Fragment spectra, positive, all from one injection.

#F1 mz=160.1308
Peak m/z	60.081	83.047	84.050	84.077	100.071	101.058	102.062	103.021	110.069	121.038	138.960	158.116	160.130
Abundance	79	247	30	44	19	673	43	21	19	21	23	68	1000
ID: Neutral losses: C3H9N to 101.058. No formula scored well. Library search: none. Elutes at 0.3 min.

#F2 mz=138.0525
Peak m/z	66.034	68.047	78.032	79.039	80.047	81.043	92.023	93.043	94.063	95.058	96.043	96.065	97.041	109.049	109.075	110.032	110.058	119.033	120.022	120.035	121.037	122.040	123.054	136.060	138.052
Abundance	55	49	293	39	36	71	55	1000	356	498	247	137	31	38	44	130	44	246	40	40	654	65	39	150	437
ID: Ion formula probably C7H8NO2+. Some main peaks are unassigned, so the spectrum may be mixed. Elutes at 0.3 min.

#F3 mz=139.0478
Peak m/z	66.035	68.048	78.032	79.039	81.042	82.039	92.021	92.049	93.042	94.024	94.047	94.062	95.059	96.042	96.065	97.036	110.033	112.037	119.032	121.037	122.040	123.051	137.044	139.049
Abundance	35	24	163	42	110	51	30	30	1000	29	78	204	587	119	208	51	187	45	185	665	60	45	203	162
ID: C6H7N2O2+; most likely C6H6N2O2 as [M+H]+. No structure assigned. Elutes at 0.3 min.

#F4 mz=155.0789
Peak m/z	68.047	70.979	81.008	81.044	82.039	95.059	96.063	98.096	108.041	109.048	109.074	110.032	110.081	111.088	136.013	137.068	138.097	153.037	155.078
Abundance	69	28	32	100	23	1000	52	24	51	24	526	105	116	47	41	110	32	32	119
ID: Neutral losses: H2O to 137.068, CH2O2 to 109.074, C2H4O2 to 95.059. Low-mass fragments fit 81.044 C4H5N2+. No formula scored well. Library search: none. Elutes at 0.3 min.

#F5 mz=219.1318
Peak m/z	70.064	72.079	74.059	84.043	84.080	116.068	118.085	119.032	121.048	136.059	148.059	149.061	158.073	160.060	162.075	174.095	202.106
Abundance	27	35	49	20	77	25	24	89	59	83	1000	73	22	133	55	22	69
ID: C9H19N2O4+; most likely C9H18N2O4 as [M+H]+. No structure assigned. A better scan would help confirm this. (p = 0.78). Elutes at 0.4 min.
Ranked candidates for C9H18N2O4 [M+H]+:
valylthreonine, CC(C)C(N)C(=O)NC(C(=O)O)C(C)O 17%
other 83%
Peak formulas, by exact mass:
202.106 = C9H16NO4+
162.075 = C6H12NO4+
148.059 = C5H10NO4+
136.059 = C4H10NO4+
121.048 = C4H9O4+
119.032 = C4H7O4+
84.080 = C5H10N+
74.059 = C3H8NO+

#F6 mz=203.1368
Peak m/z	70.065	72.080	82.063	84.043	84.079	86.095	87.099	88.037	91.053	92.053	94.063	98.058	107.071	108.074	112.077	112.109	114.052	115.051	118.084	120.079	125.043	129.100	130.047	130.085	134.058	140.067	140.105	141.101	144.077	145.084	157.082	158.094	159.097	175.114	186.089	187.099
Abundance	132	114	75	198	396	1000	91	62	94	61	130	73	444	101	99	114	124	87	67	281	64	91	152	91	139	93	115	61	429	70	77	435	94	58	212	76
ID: C9H19N2O3+; most likely C9H18N2O3 as [M+H]+. No structure assigned. (p = 0.70). Elutes at 0.4 min.
Peak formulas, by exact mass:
145.084 = C7H13O3+
141.101 = C7H13N2O+
140.105 = C8H14NO+
130.085 = C6H12NO2+
129.100 = C6H13N2O+
118.084 = C5H12NO2+
98.058 = C5H8NO+
94.063 = C6H8N+
91.053 = C7H7+
86.095 = C5H12N+
84.079 = C5H10N+
84.043 = C4H6NO+
82.063 = C5H8N+
72.080 = C4H10N+
70.065 = C4H8N+

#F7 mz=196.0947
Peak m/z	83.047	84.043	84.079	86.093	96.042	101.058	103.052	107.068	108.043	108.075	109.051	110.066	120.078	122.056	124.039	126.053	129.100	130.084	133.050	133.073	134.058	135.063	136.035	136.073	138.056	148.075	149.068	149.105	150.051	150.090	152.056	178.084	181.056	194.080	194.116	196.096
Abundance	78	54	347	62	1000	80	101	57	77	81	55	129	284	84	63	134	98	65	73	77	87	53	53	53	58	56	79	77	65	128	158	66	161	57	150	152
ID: C10H14NO3+; most likely C10H13NO3 as [M+H]+. No structure assigned. A better scan would help confirm this. (p = 0.72). Elutes at 0.4 min.
Peak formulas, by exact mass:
196.096 = precursor
178.084 = C10H12NO2+
150.090 = C9H12NO+
148.075 = C9H10NO+
136.073 = C8H10NO+
134.058 = C8H8NO+
130.084 = C6H12NO2+
126.053 = C6H8NO2+
124.039 = C6H6NO2+
108.043 = C6H6NO+
101.058 = C5H9O2+
96.042 = C5H6NO+
84.079 = C5H10N+
84.043 = C4H6NO+

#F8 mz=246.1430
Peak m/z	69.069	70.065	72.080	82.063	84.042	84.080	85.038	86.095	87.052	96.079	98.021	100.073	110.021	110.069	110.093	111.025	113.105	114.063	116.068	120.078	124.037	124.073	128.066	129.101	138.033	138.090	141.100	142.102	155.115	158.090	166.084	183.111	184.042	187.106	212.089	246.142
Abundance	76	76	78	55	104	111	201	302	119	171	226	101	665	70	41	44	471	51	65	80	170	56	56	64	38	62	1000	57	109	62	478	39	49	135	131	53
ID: Tentatively Asn-Leu, CC(C)CC(NC(=O)C(N)CC(N)=O)C(=O)O or a related isomer (C10H19N3O4, [M+H]+). Class: Carboxylic acids and derivatives. (p = 0.62). Elutes at 0.5 min.
Ranked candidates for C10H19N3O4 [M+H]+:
Asn-Leu, CC(C)CC(NC(=O)C(N)CC(N)=O)C(=O)O 62%
Asparaginyl-Isoleucine, CCC(C)C(NC(=O)C(N)CC(N)=O)C(=O)O 4%
other 34%
Peak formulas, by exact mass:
246.142 = precursor
187.106 = C8H15N2O3+
166.084 = C9H12NO2+
158.090 = C6H12N3O2+
141.100 = C7H13N2O+
138.090 = C8H12NO+
129.101 = C6H13N2O+
124.037 = C6H6NO2+
116.068 = C5H10NO2+
113.105 = C6H13N2+
110.069 = C5H8N3+
98.021 = C4H4NO2+
96.079 = C6H10N+
86.095 = C5H12N+
85.038 = C3H5N2O+
84.080 = C5H10N+
84.042 = C4H6NO+
82.063 = C5H8N+
72.080 = C4H10N+
70.065 = C4H8N+
69.069 = C5H9+

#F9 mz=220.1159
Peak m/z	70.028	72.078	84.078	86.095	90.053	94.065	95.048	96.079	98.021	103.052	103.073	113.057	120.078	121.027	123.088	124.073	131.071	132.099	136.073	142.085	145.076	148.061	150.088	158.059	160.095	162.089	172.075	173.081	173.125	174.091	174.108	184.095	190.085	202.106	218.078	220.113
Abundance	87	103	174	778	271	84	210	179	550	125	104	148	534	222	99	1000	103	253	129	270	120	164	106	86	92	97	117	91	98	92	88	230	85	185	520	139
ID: [M+H]+ of C9H17NO5; best candidate, uncertain: pantothenic acid, CC(C)(CO)C(O)C(=O)NCCC(=O)O. (p = 0.61). Elutes at 0.6 min.
Ranked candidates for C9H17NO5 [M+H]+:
pantothenic acid, CC(C)(CO)C(O)C(=O)NCCC(=O)O 61%
3-[(3,5-dihydroxy-3-methylpentanoyl)amino]propanoic acid, CC(O)(CCO)CC(=O)NCCC(=O)O 8%
3-[(2,4-dihydroxy-4-methylpentanoyl)amino]propanoic acid, CC(C)(O)CC(O)C(=O)NCCC(=O)O 4%
3-[(2,5-dihydroxy-4-methylpentanoyl)amino]propanoic acid, CC(CO)CC(O)C(=O)NCCC(=O)O 4%
other 23%
Peak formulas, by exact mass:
220.113 = precursor
202.106 = C9H16NO4+
184.095 = C9H14NO3+
160.095 = C7H14NO3+
142.085 = C7H12NO2+
136.073 = C8H10NO+
124.073 = C7H10NO+
121.027 = C7H5O2+
103.073 = C5H11O2+
103.052 = C8H7+
98.021 = C4H4NO2+
96.079 = C6H10N+
95.048 = C6H7O+
94.065 = C6H8N+
90.053 = C3H8NO2+
86.095 = C5H12N+
70.028 = C3H4NO+

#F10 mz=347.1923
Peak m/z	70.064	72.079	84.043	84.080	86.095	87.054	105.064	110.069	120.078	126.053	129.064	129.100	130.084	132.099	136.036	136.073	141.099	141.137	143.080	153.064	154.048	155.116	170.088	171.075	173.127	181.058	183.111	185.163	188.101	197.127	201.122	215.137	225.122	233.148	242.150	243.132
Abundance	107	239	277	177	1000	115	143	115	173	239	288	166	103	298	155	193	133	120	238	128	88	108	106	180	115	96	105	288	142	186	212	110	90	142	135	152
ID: Low-mass fragments fit 141.137 C8H17N2+, 105.064 C3H9N2O2+, 87.054 C3H7N2O+, 86.095 C5H12N+, 84.080 C5H10N+, 72.079 C4H10N+, 70.064 C4H8N+. No formula scored well. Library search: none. Elutes at 0.7 min.

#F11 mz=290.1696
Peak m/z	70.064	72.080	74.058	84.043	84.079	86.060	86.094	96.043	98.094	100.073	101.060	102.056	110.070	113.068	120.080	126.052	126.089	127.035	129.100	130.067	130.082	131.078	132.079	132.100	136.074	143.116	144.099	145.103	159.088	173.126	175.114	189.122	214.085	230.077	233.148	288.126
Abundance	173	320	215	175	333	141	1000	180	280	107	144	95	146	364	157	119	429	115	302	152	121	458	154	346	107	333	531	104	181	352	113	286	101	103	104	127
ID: C12H24N3O5+; most likely C12H23N3O5 as [M+H]+. No structure assigned. (p = 0.89). Elutes at 0.7 min.
Peak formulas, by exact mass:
233.148 = C10H21N2O4+
189.122 = C8H17N2O3+
173.126 = C8H17N2O2+
143.116 = C7H15N2O+
136.074 = C8H10NO+
132.100 = C6H14NO2+
129.100 = C6H13N2O+
126.089 = C7H12NO+
110.070 = C5H8N3+
101.060 = C5H9O2+
96.043 = C5H6NO+
86.094 = C5H12N+
86.060 = C4H8NO+
84.079 = C5H10N+
84.043 = C4H6NO+
74.058 = C3H8NO+
72.080 = C4H10N+
70.064 = C4H8N+

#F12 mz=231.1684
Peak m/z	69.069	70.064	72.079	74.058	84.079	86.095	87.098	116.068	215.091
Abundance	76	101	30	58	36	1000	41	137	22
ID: Tentatively H-Ile-Val-OH, CCC(C)C(N)C(=O)NC(C(=O)O)C(C)C or a related isomer (C11H22N2O3, [M+H]+). Class: Carboxylic acids and derivatives. (p = 0.58). Elutes at 0.7 min.
Ranked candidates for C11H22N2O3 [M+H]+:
H-Ile-Val-OH, CCC(C)C(N)C(=O)NC(C(=O)O)C(C)C 11%
Leucylvaline, CC(C)CC(N)C(=O)NC(C(=O)O)C(C)C 9%
other 80%
Peak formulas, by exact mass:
116.068 = C5H10NO2+
86.095 = C5H12N+
74.058 = C3H8NO+
70.064 = C4H8N+
69.069 = C5H9+

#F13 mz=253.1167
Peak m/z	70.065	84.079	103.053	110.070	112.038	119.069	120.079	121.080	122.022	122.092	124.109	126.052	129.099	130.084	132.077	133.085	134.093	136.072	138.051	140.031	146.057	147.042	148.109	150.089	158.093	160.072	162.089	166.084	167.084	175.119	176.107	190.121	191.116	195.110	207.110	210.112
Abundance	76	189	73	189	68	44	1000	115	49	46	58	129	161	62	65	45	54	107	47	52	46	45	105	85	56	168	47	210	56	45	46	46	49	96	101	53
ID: Tentatively Ser-phe, NC(CO)C(=O)NC(Cc1ccccc1)C(=O)O or a related isomer (C12H16N2O4, [M+H]+). Class: Carboxylic acids and derivatives. (p = 0.56). Elutes at 0.8 min.
Ranked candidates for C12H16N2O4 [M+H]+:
Ser-phe, NC(CO)C(=O)NC(Cc1ccccc1)C(=O)O 9%
H-Phe-Ser-OH, NC(Cc1ccccc1)C(=O)NC(CO)C(=O)O 3%
other 88%
Peak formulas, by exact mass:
207.110 = C11H15N2O2+
195.110 = C10H15N2O2+
191.116 = C11H15N2O+
166.084 = C9H12NO2+
162.089 = C10H12NO+
150.089 = C9H12NO+
148.109 = C10H14N+
147.042 = C9H7O2+
146.057 = C9H8NO+
133.085 = C6H13O3+
130.084 = C6H12NO2+
122.022 = C6H4NO2+
119.069 = C5H11O3+
112.038 = C5H6NO2+
103.053 = C8H7+
84.079 = C5H10N+
70.065 = C4H8N+

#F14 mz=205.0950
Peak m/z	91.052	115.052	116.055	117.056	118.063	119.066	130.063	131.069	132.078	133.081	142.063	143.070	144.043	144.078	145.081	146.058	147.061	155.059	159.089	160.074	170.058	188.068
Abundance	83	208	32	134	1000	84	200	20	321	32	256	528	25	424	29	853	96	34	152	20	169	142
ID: Likely Tryptophan, NC(Cc1c[nH]c2ccccc12)C(=O)O (C11H12N2O2, [M+H]+). Class: Indoles and derivatives. (p = 0.72). Elutes at 0.8 min.
Ranked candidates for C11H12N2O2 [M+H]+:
Tryptophan, NC(Cc1c[nH]c2ccccc12)C(=O)O 72%
other 28%
Peak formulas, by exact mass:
188.068 = C11H10NO2+
170.058 = C11H8NO+
159.089 = C10H11N2+ tryptophan immonium
146.058 = C9H8NO+
144.078 = C10H10N+
142.063 = C10H8N+
132.078 = C9H10N+ (*Cc1c[nH]c2ccccc12)
130.063 = C9H8N+ indolylmethyl (quinolinium)
118.063 = C8H8N+ (*c1c[nH]c2ccccc12)
115.052 = C9H7+
91.052 = C7H7+

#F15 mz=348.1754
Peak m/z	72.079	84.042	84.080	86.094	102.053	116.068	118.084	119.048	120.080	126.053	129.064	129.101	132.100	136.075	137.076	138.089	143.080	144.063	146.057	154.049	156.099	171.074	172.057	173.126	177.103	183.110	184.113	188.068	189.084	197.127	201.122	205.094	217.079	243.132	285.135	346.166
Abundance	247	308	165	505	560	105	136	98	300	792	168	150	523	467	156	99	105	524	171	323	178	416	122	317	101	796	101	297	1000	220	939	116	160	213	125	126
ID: C14H26N3O7+; most likely C14H25N3O7 as [M+H]+. No structure assigned. (p = 0.93). Elutes at 0.9 min.
Ranked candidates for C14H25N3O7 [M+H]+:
Ser-Glu-Ile, CCC(C)C(NC(=O)C(CCC(=O)O)NC(=O)C(N)CO)C(=O)O 15%
Ser-Glu-Leu, CC(C)CC(NC(=O)C(CCC(=O)O)NC(=O)C(N)CO)C(=O)O 7%
other 78%
Peak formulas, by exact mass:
243.132 = C11H19N2O4+
217.079 = C8H13N2O5+
205.094 = C11H13N2O2+
201.122 = C9H17N2O3+
197.127 = C10H17N2O2+
189.084 = C7H13N2O4+
188.068 = C11H10NO2+
183.110 = C9H15N2O2+
173.126 = C8H17N2O2+
171.074 = C7H11N2O3+
156.099 = C8H14NO2+
154.049 = C7H8NO3+
146.057 = C9H8NO+
144.063 = C6H10NO3+
143.080 = C6H11N2O2+
138.089 = C8H12NO+
136.075 = C8H10NO+
132.100 = C6H14NO2+
129.101 = C6H13N2O+
129.064 = C5H9N2O2+
126.053 = C6H8NO2+
119.048 = C8H7O+
102.053 = C4H8NO2+
84.080 = C5H10N+
84.042 = C4H6NO+
72.079 = C4H10N+

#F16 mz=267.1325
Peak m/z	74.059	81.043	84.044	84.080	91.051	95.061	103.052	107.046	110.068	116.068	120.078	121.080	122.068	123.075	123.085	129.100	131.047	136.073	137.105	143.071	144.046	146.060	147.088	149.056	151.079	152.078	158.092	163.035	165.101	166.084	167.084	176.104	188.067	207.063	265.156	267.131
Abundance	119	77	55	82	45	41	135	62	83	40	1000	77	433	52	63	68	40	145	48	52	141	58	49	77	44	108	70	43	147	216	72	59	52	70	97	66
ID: C13H19N2O4+; most likely C13H18N2O4 as [M+H]+. No structure assigned. Class: Carboxylic acids and derivatives. (p = 0.82). Elutes at 0.9 min.
Ranked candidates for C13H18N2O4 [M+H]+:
H-Thr-Phe-OH, CC(O)C(N)C(=O)NC(Cc1ccccc1)C(=O)O 20%
other 80%
Peak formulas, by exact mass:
267.131 = precursor
207.063 = C11H11O4+
176.104 = C11H14NO+
166.084 = C9H12NO2+
165.101 = C9H13N2O+
146.060 = C9H8NO+
137.105 = C8H13N2+
136.073 = C8H10NO+
131.047 = C9H7O+
129.100 = C6H13N2O+
123.075 = C3H11N2O3+
116.068 = C5H10NO2+
103.052 = C8H7+
95.061 = C5H7N2+
84.080 = C5H10N+
84.044 = C4H6NO+
81.043 = C4H5N2+
74.059 = C3H8NO+

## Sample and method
Sample origin: Homo sapiens
Acquired on: maXis
Study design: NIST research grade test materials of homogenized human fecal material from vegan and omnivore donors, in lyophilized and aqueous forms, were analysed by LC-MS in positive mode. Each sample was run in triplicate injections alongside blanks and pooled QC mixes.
Material: homogenized human fecal material
Method: positive polarity, maXis Q-TOF
Project: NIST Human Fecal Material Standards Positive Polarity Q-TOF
